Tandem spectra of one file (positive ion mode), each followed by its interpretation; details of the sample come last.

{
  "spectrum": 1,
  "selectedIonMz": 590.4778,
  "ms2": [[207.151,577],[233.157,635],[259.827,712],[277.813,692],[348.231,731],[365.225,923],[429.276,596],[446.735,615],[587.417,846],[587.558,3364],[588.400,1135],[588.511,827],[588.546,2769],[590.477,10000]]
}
Best ion formula, uncertain: C34H65NNaO5+. This ion alone may not settle the call. Elutes at 584 s.

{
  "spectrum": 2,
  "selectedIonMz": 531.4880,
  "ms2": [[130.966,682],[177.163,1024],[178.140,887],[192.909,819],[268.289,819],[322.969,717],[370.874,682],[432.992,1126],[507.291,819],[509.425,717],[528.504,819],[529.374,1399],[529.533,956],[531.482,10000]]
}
Best ion formula, uncertain: C32H64N2NaO2+. This ion alone may not settle the call. Elutes at 585 s.

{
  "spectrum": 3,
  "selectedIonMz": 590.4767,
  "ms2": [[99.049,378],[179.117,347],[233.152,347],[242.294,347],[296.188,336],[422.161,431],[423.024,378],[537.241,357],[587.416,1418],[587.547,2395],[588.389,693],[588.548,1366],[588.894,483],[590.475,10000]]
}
Best ion formula, uncertain: C34H65NNaO5+. This ion alone may not settle the call. Elutes at 586 s.

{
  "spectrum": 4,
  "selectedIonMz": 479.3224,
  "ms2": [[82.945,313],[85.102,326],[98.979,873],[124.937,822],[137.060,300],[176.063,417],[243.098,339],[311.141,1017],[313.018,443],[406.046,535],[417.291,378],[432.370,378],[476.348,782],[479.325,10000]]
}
Fragments with one fitting formula: 137.060 C8H9O2+, 85.102 C6H13+. Elutes at 588 s.

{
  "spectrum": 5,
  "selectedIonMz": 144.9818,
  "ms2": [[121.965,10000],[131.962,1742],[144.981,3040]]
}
Likely inorganic or metal-containing ion. Elutes at 591 s.

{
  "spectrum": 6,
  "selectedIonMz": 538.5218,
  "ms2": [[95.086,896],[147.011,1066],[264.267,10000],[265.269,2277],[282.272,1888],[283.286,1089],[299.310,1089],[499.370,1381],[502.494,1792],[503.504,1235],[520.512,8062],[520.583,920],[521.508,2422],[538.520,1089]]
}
The ion is C34H68NO3+. This scan alone may not settle the call. Elutes at 594 s.

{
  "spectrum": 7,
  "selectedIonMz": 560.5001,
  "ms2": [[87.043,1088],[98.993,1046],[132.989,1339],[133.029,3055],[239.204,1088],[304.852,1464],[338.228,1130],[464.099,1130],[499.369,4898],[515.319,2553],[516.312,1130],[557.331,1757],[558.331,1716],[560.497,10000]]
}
Fragments with one fitting formula: 87.043 C4H7O2+. Elutes at 595 s.

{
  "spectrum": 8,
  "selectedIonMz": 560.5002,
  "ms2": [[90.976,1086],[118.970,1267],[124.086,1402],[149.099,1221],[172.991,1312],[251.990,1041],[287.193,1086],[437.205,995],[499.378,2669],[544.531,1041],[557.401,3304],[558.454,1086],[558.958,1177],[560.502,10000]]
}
Best ion formula, uncertain: C36H66NO3+. This scan alone may not settle the call. Elutes at 596 s.

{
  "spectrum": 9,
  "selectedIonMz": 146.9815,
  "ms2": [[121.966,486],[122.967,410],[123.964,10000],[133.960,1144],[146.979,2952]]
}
Likely inorganic or metal-containing ion. Elutes at 603 s.

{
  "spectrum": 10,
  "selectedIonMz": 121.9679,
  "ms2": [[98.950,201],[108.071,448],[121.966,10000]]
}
Likely inorganic or metal-containing ion. This scan alone may not settle the call. Elutes at 611 s.

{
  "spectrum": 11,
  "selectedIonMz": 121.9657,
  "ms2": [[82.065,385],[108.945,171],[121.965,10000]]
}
Likely inorganic or metal-containing ion. This scan alone may not settle the call. Elutes at 613 s.

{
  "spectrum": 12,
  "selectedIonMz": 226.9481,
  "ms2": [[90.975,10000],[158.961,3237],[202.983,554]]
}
Likely inorganic or metal-containing ion. This scan alone may not settle the call. Elutes at 619 s.

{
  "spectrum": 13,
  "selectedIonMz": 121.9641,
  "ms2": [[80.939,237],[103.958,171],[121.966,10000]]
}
Likely inorganic or metal-containing ion. This scan alone may not settle the call. Elutes at 624 s.

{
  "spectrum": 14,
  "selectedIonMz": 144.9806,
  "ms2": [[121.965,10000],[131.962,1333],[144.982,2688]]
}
Likely inorganic or metal-containing ion. Elutes at 624 s.

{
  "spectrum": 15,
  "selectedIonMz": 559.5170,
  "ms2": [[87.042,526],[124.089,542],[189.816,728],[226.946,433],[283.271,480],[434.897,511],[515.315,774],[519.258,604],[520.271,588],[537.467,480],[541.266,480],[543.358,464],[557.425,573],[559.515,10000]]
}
Best ion formula, uncertain: C34H68N2NaO2+. This ion alone may not settle the call. Elutes at 627 s.

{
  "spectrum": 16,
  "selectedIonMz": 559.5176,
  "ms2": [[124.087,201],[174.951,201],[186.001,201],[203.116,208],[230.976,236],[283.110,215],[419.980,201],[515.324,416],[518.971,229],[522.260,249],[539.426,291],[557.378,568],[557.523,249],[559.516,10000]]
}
Best ion formula, uncertain: C34H68N2NaO2+. This ion alone may not settle the call. Elutes at 627 s.

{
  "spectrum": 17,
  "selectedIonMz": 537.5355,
  "ms2": [[104.071,739,"C4H10NO2+"],[171.210,716,"C12H27+"],[281.296,2260,"C18H37N2+"],[282.279,10000,"C18H36NO+"],[283.279,1655],[284.280,739],[299.115,828],[299.303,1343],[300.301,850],[368.344,716],[417.241,716],[424.063,693],[535.335,872],[537.538,4429,"C34H69N2O2+ (precursor)"]]
}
C34H69N2O2+; most likely C34H68N2O2 as [M+H]+. No structure assigned. Elutes at 627 s.
Possible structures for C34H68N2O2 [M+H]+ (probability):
- N-[2-(hexadecanoylamino)ethyl]hexadecanamide, CCCCCCCCCCCCCCCC(=O)NCCNC(=O)CCCCCCCCCCCCCCC (0.29)
- 2-hexyl-N-[2-(2-hexyldecanoylamino)ethyl]decanamide, CCCCCCCCC(CCCCCC)C(=O)NCCNC(=O)C(CCCCCC)CCCCCCCC (0.05)
- not listed (0.66)

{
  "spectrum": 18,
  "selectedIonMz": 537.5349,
  "ms2": [[99.916,400],[281.295,1600,"C18H37N2+"],[282.279,10000,"C18H36NO+"],[283.283,2742],[299.305,4094,"C18H39N2O+"],[479.325,600],[535.323,447],[537.535,6553,"C34H69N2O2+ (precursor)"]]
}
[M+H]+ of C34H68N2O2; a weak lead is N-[2-(hexadecanoylamino)ethyl]hexadecanamide, CCCCCCCCCCCCCCCC(=O)NCCNC(=O)CCCCCCCCCCCCCCC or something close to it. Class: Fatty Acyls. Elutes at 628 s.
Possible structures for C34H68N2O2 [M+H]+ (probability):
- N-[2-(hexadecanoylamino)ethyl]hexadecanamide, CCCCCCCCCCCCCCCC(=O)NCCNC(=O)CCCCCCCCCCCCCCC (0.69)
- not listed (0.31)

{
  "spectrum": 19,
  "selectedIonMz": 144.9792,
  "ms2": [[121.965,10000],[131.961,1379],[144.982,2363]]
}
Likely inorganic or metal-containing ion. This scan alone may not settle the call. Elutes at 628 s.

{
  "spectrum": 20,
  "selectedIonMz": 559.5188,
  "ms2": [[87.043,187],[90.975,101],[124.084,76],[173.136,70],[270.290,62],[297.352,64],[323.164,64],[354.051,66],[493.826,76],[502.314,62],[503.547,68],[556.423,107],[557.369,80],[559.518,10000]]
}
Best ion formula, uncertain: C34H68N2NaO2+. This ion alone may not settle the call. Elutes at 629 s.

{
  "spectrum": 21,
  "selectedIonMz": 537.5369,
  "ms2": [[254.249,422,"C16H32NO+"],[281.296,2100],[282.280,10000,"C18H36NO+"],[283.281,2551],[299.305,2844,"C18H39N2O+"],[300.313,405],[537.536,6479,"C34H69N2O2+ (precursor)"]]
}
C34H69N2O2+; most likely C34H68N2O2 as [M+H]+. No structure assigned. This scan alone may not settle the call. Elutes at 629 s.
Possible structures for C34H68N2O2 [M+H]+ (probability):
- N-[2-(hexadecanoylamino)ethyl]hexadecanamide, CCCCCCCCCCCCCCCC(=O)NCCNC(=O)CCCCCCCCCCCCCCC (0.45)
- not listed (0.55)

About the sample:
Source: Homo sapiens
Mass spectrometer: maXis impact HD
Method: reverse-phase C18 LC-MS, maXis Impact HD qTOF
Material: stool (fecal swab)
Extract: 90% ethanol-water
Data set: American Gut Phase 1 - Metabolomics
MassIVE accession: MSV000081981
